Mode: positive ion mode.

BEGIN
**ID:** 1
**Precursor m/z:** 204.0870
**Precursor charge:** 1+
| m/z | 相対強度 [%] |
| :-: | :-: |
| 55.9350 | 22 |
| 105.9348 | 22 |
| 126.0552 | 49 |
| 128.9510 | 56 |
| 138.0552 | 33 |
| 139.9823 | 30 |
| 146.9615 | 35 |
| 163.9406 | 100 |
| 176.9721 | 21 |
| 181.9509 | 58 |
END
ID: Composition C8H14NO5+; not identified further. Some main peaks are unassigned, so the spectrum may be mixed. tR 8.1 min.

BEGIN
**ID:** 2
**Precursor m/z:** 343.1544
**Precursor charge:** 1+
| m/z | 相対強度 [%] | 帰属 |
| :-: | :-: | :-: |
| 87.0442 | 9 | C4H7O2+ |
| 89.0599 | 29 |  |
| 105.0336 | 65 | C7H5O+ |
| 133.0861 | 21 |  |
| 163.0756 | 100 | C10H11O2+ (C10H12O3 lost) |
| 164.0790 | 10 |  |
| 327.2018 | 10 |  |
END
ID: [M+H]+ of C20H22O5; best candidate, uncertain: Di(propylene glycol) dibenzoate, CC(COCC(C)OC(=O)c1ccccc1)OC(=O)c1ccccc1. Likely class: Benzene and substituted derivatives. Estimated probability 0.59. tR 8.2 min.
Ranked candidates for C20H22O5 [M+H]+: Di(propylene glycol) dibenzoate, CC(COCC(C)OC(=O)c1ccccc1)OC(=O)c1ccccc1, p=59% | 2-(2-benzoyloxypropoxy)propyl benzoate, CC(COC(=O)c1ccccc1)OCC(C)OC(=O)c1ccccc1, p=11% | 3-(3-benzoyloxypropoxy)propyl benzoate, O=C(OCCCOCCCOC(=O)c1ccccc1)c1ccccc1, p=10% | 2-(1-benzoyloxypropan-2-yloxy)propyl benzoate, CC(COC(=O)c1ccccc1)OC(C)COC(=O)c1ccccc1, p=9% | other, p=11%

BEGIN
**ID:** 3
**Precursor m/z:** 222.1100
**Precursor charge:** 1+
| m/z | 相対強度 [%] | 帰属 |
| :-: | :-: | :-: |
| 58.0657 | 46 | C3H8N+ (C9H8O3 lost) |
| 73.0288 | 47 | C3H5O2+ (C9H11NO lost) |
| 89.0600 | 27 |  |
| 90.9768 | 16 |  |
| 91.0543 | 12 | C7H7+ (C5H9NO3 lost) |
| 119.0494 | 48 | C8H7O+ (C4H9NO2 lost) |
| 135.0443 | 13 | C8H7O2+ (C4H9NO lost) |
| 163.0394 | 13 | C9H7O3+ (C3H9N lost) |
| 178.1228 | 43 | C11H16NO+ (CO2 lost) |
| 222.1129 | 100 | C12H16NO3+ precursor |
END
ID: Likely formula C12H15NO3 ([M+H]+, ion C12H16NO3+). Estimated probability 0.88. tR 8.1 min.

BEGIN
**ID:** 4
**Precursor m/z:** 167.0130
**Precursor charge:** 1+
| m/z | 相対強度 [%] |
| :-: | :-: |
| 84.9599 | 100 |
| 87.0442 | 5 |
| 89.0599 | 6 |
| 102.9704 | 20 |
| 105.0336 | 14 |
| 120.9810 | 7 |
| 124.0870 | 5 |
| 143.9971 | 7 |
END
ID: Likely inorganic or metal-containing ion. Estimated probability 0.80. tR 8.4 min.

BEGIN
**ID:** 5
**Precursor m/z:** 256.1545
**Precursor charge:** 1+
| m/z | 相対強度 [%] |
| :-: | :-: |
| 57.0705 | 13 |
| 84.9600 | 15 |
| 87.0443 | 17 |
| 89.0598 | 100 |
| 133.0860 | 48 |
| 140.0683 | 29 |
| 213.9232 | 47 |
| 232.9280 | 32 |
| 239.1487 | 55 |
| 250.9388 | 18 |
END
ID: Composition C13H22NO4+; not identified further. This ion alone may not settle the call. tR 8.4 min.

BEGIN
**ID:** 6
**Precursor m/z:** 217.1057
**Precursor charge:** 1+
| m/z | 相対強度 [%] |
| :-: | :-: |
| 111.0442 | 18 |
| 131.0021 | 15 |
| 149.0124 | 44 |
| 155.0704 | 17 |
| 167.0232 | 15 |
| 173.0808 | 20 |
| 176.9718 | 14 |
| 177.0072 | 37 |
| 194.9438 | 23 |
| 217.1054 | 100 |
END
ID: Best ion formula, uncertain: C9H14N4NaO+. This scan alone may not settle the call. tR 8.4 min.

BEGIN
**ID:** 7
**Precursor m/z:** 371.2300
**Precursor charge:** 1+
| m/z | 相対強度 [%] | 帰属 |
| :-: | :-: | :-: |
| 73.0288 | 18 | C3H5O2+ |
| 73.0472 | 5 |  |
| 87.0441 | 9 | C4H7O2+ |
| 89.0599 | 100 | C4H9O2+ |
| 91.0574 | 22 |  |
| 133.0860 | 59 | C6H13O3+ |
| 177.1126 | 13 | C8H17O4+ (C8H18O5 lost) |
| 285.0100 | 4 |  |
| 327.2015 | 13 | C14H31O8+ (C2H4O lost) |
END
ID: [M+H]+ of C16H34O9; best candidate, uncertain: Octaethylene glycol, OCCOCCOCCOCCOCCOCCOCCOCCO. Estimated probability 0.65. tR 8.4 min.
Ranked candidates for C16H34O9 [M+H]+: Octaethylene glycol, OCCOCCOCCOCCOCCOCCOCCOCCO, p=65% | other, p=35%

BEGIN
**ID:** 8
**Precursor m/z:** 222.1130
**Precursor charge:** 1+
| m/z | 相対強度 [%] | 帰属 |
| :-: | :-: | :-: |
| 58.0657 | 45 | C3H8N+ (C9H8O3 lost) |
| 73.0288 | 52 | C3H5O2+ (C9H11NO lost) |
| 89.0599 | 31 |  |
| 90.9768 | 21 |  |
| 119.0493 | 53 | C8H7O+ (C4H9NO2 lost) |
| 133.0859 | 11 |  |
| 135.0443 | 11 | C8H7O2+ (C4H9NO lost) |
| 163.0393 | 16 | C9H7O3+ (C3H9N lost) |
| 178.1228 | 47 | C11H16NO+ (CO2 lost) |
| 222.1128 | 100 | C12H16NO3+ precursor |
END
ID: Best ion formula, uncertain: C12H16NO3+. Estimated probability 0.61. tR 8.3 min.

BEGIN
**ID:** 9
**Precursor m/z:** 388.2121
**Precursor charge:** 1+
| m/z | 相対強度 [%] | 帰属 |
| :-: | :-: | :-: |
| 74.0968 | 36 | C4H12N+ |
| 87.0442 | 5 | C4H7O2+ |
| 89.0599 | 100 |  |
| 90.0632 | 4 |  |
| 105.0333 | 4 | C7H5O+ |
| 133.0860 | 62 |  |
| 163.0757 | 20 | C10H11O2+ |
| 177.1124 | 14 |  |
| 371.2291 | 22 |  |
END
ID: Best ion formula, uncertain: C22H30NO5+. Estimated probability 0.64. tR 8.0 min.

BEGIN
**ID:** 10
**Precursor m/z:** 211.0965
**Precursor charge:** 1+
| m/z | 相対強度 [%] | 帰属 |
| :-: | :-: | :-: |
| 87.0442 | 8 | C4H7O2+ (C7H8O2 lost) |
| 105.0337 | 55 | C7H5O+ (C4H10O3 lost) |
| 106.0371 | 4 |  |
| 149.0600 | 100 | C9H9O2+ (C2H6O2 lost) |
| 150.0634 | 11 |  |
END
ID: Tentatively 2-(2-Hydroxyethoxy)ethyl benzoate, O=C(OCCOCCO)c1ccccc1 or a related isomer (C11H14O4, [M+H]+). Likely class: Benzene and substituted derivatives. Estimated probability 0.52. tR 8.6 min.
Ranked candidates for C11H14O4 [M+H]+: 2-(2-Hydroxyethoxy)ethyl benzoate, O=C(OCCOCCO)c1ccccc1, p=45% | other, p=55%

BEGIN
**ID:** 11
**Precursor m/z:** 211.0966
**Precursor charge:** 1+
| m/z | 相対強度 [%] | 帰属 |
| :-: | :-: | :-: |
| 87.0442 | 10 | C4H7O2+ (C7H8O2 lost) |
| 89.0599 | 6 | C4H9O2+ (C7H6O2 lost) |
| 105.0336 | 55 | C7H5O+ (C4H10O3 lost) |
| 149.0599 | 100 | C9H9O2+ (C2H6O2 lost) |
| 150.0634 | 11 |  |
| 175.0969 | 5 |  |
END
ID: Tentatively 2-(2-Hydroxyethoxy)ethyl benzoate, O=C(OCCOCCO)c1ccccc1 or a related isomer (C11H14O4, [M+H]+). Likely class: Benzene and substituted derivatives. Estimated probability 0.52. tR 8.0 min.
Ranked candidates for C11H14O4 [M+H]+: 2-(2-Hydroxyethoxy)ethyl benzoate, O=C(OCCOCCO)c1ccccc1, p=44% | other, p=56%

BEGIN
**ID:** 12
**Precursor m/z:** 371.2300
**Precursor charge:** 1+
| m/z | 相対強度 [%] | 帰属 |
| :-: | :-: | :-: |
| 73.0286 | 27 | C3H5O2+ |
| 87.0443 | 4 | C4H7O2+ |
| 89.0599 | 100 | C4H9O2+ |
| 124.0868 | 9 |  |
| 133.0860 | 51 | C6H13O3+ |
| 177.1126 | 13 | C8H17O4+ (C8H18O5 lost) |
| 327.2014 | 17 | C14H31O8+ (C2H4O lost) |
END
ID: [M+H]+ of C16H34O9; best candidate, uncertain: Octaethylene glycol, OCCOCCOCCOCCOCCOCCOCCOCCO. Estimated probability 0.65. tR 8.0 min.
Ranked candidates for C16H34O9 [M+H]+: Octaethylene glycol, OCCOCCOCCOCCOCCOCCOCCOCCO, p=65% | other, p=35%

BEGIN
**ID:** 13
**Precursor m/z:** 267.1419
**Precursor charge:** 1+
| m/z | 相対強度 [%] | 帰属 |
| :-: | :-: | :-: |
| 73.0287 | 96 | C3H5O2+ (C8H18O5 lost) |
| 84.9599 | 12 |  |
| 87.0442 | 21 | C4H7O2+ (C7H16O5 lost) |
| 89.0599 | 100 | C4H9O2+ (C7H14O5 lost) |
| 95.0855 | 8 | C7H11+ (C4H12O7 lost) |
| 105.0338 | 8 | C7H5O+ (C4H18O6 lost) |
| 133.0860 | 48 | C6H13O3+ (C5H10O4 lost) |
| 220.9064 | 10 |  |
| 237.9082 | 26 |  |
| 244.8861 | 22 |  |
END
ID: Best ion formula, uncertain: C11H23O7+. This scan alone may not settle the call. Estimated probability 0.64. tR 8.3 min.
Ranked candidates for C11H22O7 [M+H]+: O=COCCOCCOCCOCCOCCO (in silico), p=12% | other, p=88%

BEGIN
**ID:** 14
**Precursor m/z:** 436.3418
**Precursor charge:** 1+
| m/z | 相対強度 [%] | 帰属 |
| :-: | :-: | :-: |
| 57.0704 | 8 | C4H9+ |
| 71.0859 | 17 | C5H11+ |
| 86.9279 | 7 |  |
| 149.0237 | 100 | C8H5O3+ |
| 167.0343 | 13 | C8H7O4+ |
END
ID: Likely formula C26H42O4 ([M+NH4]+, ion C26H46NO4+). Likely class: Benzene and substituted derivatives. Estimated probability 0.93. tR 8.1 min.
Ranked candidates for C26H42O4 [M+NH4]+: Dinonyl phthalate, CCCCCCCCCOC(=O)c1ccccc1C(=O)OCCCCCCCCC, p=11% | Octyl decyl phthalate, CCCCCCCCCCOC(=O)c1ccccc1C(=O)OCCCCCCCC, p=5% | 1-O-heptyl 2-O-undecyl benzene-1,2-dicarboxylate, CCCCCCCCCCCOC(=O)c1ccccc1C(=O)OCCCCCCC, p=4% | bis(2-ethylheptyl) benzene-1,2-dicarboxylate, CCCCCC(CC)COC(=O)c1ccccc1C(=O)OCC(CC)CCCCC, p=3% | other, p=77%

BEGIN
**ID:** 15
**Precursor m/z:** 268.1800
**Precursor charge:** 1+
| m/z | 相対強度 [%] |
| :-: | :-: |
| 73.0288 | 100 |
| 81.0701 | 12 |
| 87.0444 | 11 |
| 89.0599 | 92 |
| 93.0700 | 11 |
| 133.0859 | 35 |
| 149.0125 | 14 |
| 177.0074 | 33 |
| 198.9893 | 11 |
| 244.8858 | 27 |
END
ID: Best ion formula, uncertain: C17H22N3+. This spectrum alone may not be enough to confirm it. Some main peaks are unassigned, so the spectrum may be mixed. tR 8.4 min.

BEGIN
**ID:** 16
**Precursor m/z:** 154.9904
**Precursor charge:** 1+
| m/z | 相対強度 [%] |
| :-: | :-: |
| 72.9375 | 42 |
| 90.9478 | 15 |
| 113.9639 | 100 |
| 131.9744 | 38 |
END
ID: Likely inorganic or metal-containing ion. Estimated probability 0.80. tR 8.1 min.

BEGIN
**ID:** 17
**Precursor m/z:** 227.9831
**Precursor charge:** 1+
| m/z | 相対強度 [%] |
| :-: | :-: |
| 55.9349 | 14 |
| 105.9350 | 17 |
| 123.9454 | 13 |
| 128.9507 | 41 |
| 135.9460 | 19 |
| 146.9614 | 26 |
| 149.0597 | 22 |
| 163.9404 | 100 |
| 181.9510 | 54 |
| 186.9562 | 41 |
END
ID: Likely inorganic or metal-containing ion. Estimated probability 0.80. tR 8.3 min.

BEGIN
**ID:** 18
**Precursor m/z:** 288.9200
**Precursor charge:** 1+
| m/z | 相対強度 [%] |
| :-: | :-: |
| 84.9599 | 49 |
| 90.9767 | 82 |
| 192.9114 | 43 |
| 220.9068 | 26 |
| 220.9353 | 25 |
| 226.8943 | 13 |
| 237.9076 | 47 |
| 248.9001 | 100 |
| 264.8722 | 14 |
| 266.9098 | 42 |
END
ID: Likely inorganic or metal-containing ion. Estimated probability 0.80. tR 8.5 min.

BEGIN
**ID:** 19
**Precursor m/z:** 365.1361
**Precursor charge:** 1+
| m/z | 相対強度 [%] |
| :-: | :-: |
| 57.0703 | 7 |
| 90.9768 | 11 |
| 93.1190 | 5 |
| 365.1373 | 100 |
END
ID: Best ion formula, uncertain: C20H22NaO5+. This ion alone may not settle the call. tR 8.3 min.

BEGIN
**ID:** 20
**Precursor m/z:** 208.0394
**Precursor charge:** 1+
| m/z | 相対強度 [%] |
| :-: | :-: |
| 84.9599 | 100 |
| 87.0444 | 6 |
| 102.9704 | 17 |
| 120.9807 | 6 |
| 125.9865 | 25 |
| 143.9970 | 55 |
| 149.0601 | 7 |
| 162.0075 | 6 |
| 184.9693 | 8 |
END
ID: Reads as calcium adduct ion (CaC7H10N3O2+). Estimated probability 0.80. tR 8.1 min.

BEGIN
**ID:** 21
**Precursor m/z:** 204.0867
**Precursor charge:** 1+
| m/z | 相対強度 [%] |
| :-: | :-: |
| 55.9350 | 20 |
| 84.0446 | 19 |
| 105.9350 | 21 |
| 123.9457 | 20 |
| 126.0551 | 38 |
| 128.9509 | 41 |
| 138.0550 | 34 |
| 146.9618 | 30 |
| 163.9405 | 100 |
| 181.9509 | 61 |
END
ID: Composition C8H14NO5+; not identified further. Some main peaks are unassigned, so the spectrum may be mixed. tR 8.5 min.

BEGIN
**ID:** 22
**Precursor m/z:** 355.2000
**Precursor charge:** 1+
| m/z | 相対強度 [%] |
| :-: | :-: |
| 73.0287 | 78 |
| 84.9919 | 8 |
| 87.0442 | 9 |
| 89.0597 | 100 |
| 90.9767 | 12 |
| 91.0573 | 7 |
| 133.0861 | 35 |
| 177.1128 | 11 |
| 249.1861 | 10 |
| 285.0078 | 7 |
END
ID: Low-mass fragments fit 89.0597 C4H9O2+, 87.0442 C4H7O2+, 73.0287 C3H5O2+. Candidate ion formulas, none certain: C17H33NaO4P+ 0.10. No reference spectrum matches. tR 8.4 min.

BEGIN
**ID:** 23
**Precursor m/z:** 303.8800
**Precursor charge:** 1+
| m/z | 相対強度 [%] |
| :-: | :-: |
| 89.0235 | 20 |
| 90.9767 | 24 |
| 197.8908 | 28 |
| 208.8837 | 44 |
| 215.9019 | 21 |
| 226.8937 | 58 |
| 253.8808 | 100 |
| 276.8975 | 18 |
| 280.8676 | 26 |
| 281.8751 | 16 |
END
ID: Likely inorganic or metal-containing ion. Estimated probability 0.80. tR 8.1 min.

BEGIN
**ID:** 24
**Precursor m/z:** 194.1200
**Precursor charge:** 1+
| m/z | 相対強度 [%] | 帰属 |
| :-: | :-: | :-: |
| 58.0657 | 16 | C3H8N+ (C8H8O2 lost) |
| 87.0443 | 7 | C4H7O2+ (C7H9N lost) |
| 89.0599 | 79 |  |
| 133.0860 | 17 |  |
| 135.0442 | 44 | C8H7O2+ (C3H9N lost) |
| 149.0122 | 12 |  |
| 164.9847 | 19 |  |
| 170.9733 | 6 |  |
| 177.0071 | 6 |  |
| 194.1178 | 100 | C11H16NO2+ precursor |
END
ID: Likely formula C11H15NO2 ([M+H]+, ion C11H16NO2+). Estimated probability 0.87. tR 8.5 min.

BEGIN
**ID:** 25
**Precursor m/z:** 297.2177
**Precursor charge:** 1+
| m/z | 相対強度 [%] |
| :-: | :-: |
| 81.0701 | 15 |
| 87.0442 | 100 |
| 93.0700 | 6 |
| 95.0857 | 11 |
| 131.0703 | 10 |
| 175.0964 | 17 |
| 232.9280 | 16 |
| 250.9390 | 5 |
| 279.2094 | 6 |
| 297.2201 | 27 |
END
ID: Low-mass fragments fit 95.0857 C7H11+, 93.0700 C7H9+, 87.0442 C4H7O2+, 81.0701 C6H9+. Formula: undetermined. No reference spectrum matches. tR 8.4 min.

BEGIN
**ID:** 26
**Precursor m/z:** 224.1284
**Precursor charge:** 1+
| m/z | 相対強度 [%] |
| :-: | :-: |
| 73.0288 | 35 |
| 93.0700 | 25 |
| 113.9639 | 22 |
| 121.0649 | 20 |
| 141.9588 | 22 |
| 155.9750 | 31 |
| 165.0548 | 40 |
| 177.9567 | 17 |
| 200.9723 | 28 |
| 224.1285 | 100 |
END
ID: Composition C12H18NO3+; not identified further. This scan alone may not settle the call. tR 8.4 min.

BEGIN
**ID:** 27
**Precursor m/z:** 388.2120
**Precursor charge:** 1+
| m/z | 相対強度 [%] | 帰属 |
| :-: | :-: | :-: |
| 74.0967 | 43 | C4H12N+ |
| 89.0599 | 100 |  |
| 133.0861 | 57 |  |
| 134.0895 | 6 |  |
| 163.0755 | 29 | C10H11O2+ |
| 164.0798 | 5 |  |
| 177.1124 | 21 |  |
| 229.1766 | 5 |  |
| 366.2733 | 5 |  |
| 371.2283 | 28 |  |
END
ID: Best ion formula, uncertain: C22H30NO5+. Estimated probability 0.64. tR 8.5 min.

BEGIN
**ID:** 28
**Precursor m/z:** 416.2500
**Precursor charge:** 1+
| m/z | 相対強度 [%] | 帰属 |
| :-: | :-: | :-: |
| 73.0288 | 31 | C3H5O2+ |
| 74.0968 | 19 |  |
| 89.0599 | 100 | C4H9O2+ |
| 133.0859 | 78 | C6H13O3+ |
| 149.0599 | 8 | C9H9O2+ |
| 163.0962 | 5 | C7H15O4+ |
| 177.1121 | 7 | C8H17O4+ |
| 298.7096 | 6 |  |
| 386.8246 | 5 |  |
| 413.3101 | 6 |  |
END
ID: Likely formula C17H34O10 ([M+NH4]+, ion C17H38NO10+). Likely class: Carboxylic acids and derivatives. Estimated probability 0.87. tR 8.2 min.
Ranked candidates for C17H34O10 [M+NH4]+: O=COCCOCCOCCOCCOCCOCCOCCOCCO (in silico), p=21% | other, p=79%

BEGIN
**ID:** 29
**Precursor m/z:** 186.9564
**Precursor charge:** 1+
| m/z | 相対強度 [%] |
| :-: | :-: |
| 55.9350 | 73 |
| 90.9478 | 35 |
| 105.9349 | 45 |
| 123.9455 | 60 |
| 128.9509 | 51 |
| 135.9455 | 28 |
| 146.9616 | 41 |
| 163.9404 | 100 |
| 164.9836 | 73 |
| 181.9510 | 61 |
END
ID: Likely inorganic or metal-containing ion. Estimated probability 0.80. tR 8.3 min.

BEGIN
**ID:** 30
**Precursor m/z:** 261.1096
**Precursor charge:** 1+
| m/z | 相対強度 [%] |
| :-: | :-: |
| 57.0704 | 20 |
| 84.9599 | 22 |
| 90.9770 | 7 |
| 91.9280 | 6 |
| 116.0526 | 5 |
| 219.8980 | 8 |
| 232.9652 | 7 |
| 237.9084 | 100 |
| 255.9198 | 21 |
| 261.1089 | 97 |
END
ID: Likely inorganic or metal-containing ion. Estimated probability 0.80. tR 8.3 min.

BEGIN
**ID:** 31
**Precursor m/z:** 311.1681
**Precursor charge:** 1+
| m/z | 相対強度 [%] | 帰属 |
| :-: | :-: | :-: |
| 57.0706 | 5 | C4H9+ |
| 60.0562 | 5 |  |
| 71.0860 | 8 | C5H11+ |
| 73.0288 | 89 | C3H5O2+ |
| 81.0702 | 9 | C6H9+ |
| 89.0599 | 100 | C4H9O2+ |
| 133.0858 | 39 | C6H13O3+ (C7H14O5 lost) |
| 177.1112 | 8 | C8H17O4+ (C5H10O4 lost) |
| 239.1500 | 7 | C10H23O6+ (C3H4O2 lost) |
| 288.9262 | 10 |  |
END
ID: Tentatively O=COCCOCCOCCOCCOCCOCCO or a related isomer (C13H26O8, [M+H]+). Likely class: Carboxylic acids and derivatives. Estimated probability 0.52. tR 8.3 min.
Ranked candidates for C13H26O8 [M+H]+: O=COCCOCCOCCOCCOCCOCCO, p=50% | O=C(O)CCOCCOCCOCCOCCOCCO, p=3% | other, p=47%

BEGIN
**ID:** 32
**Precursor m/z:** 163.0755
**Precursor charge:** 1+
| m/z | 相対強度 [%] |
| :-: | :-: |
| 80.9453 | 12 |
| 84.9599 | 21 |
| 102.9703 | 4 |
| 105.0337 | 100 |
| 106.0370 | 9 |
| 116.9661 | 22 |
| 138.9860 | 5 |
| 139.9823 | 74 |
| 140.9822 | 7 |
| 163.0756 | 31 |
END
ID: Composition C10H11O2+; not identified further. May be an in-source fragment. tR 8.5 min.

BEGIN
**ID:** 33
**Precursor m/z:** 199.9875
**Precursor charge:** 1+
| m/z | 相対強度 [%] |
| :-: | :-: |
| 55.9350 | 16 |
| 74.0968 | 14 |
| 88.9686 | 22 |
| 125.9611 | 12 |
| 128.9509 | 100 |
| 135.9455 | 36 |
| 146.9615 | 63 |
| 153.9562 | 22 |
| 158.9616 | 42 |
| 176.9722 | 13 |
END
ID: Likely inorganic or metal-containing ion. Estimated probability 0.80. tR 8.5 min.

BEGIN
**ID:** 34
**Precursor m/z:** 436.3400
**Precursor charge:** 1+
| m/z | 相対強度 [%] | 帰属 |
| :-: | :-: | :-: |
| 57.0705 | 8 | C4H9+ |
| 71.0858 | 10 | C5H11+ |
| 89.0600 | 8 |  |
| 90.9768 | 12 |  |
| 106.0962 | 7 |  |
| 131.9477 | 7 |  |
| 149.0237 | 100 | C8H5O3+ |
| 167.0339 | 11 | C8H7O4+ |
| 266.2831 | 8 | C18H36N+ (C8H10O4 lost) |
| 317.8956 | 8 |  |
END
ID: Likely formula C26H42O4 ([M+NH4]+, ion C26H46NO4+). Likely class: Benzene and substituted derivatives. Estimated probability 0.89. tR 8.5 min.
Ranked candidates for C26H42O4 [M+NH4]+: Dinonyl phthalate, CCCCCCCCCOC(=O)c1ccccc1C(=O)OCCCCCCCCC, p=11% | Octyl decyl phthalate, CCCCCCCCCCOC(=O)c1ccccc1C(=O)OCCCCCCCC, p=5% | 1-O-heptyl 2-O-undecyl benzene-1,2-dicarboxylate, CCCCCCCCCCCOC(=O)c1ccccc1C(=O)OCCCCCCC, p=4% | bis(2-ethylheptyl) benzene-1,2-dicarboxylate, CCCCCC(CC)COC(=O)c1ccccc1C(=O)OCC(CC)CCCCC, p=3% | other, p=77%

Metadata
Organism or sample type: Homo sapiens
Mass spectrometer: Q Exactive
Study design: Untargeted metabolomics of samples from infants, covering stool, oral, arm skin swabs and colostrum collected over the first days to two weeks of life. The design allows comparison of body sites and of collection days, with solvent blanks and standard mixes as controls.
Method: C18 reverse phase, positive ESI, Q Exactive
Material: feces
Extract: ethanol-water (9:1)
Time: day 14
